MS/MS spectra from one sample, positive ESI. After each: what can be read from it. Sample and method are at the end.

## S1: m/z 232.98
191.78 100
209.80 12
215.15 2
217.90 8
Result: Likely inorganic or metal-containing ion. (p = 0.65). Retention time: 1325 s. CE 35.

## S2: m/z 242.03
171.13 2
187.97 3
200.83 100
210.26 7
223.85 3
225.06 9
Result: Likely inorganic or metal-containing ion. (p = 0.65). Retention time: 1327 s. CE 35.

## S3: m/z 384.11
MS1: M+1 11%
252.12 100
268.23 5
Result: Ion formula probably C14H18N5O8+. This scan alone may not settle the call. Retention time: 1436 s. CE 35.

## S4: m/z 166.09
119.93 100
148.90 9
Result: Ion formula probably C9H12NO2+. This scan alone may not settle the call. The spectrum may be mixed. Retention time: 1485 s. CE 35.

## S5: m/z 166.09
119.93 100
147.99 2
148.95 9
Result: Ion formula probably C9H12NO2+. This scan alone may not settle the call. The spectrum may be mixed. Retention time: 1487 s. CE 35.

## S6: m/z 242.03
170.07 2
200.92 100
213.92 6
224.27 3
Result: Likely inorganic or metal-containing ion. (p = 0.65). Retention time: 1503 s. CE 35.

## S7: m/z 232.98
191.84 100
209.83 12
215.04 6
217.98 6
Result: Likely inorganic or metal-containing ion. (p = 0.65). Retention time: 1509 s. CE 35.

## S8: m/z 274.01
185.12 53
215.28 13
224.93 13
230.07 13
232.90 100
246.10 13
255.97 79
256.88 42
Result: Likely inorganic or metal-containing ion. (p = 0.65). Retention time: 1628 s. CE 35.

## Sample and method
Listed for the study as a whole: food metagenome, blank sample
Mass spectrometer: LTQ-FT (Thermo Fisher Scientific)
Sample metadata: food: Tofu; organism: food metagenome
Data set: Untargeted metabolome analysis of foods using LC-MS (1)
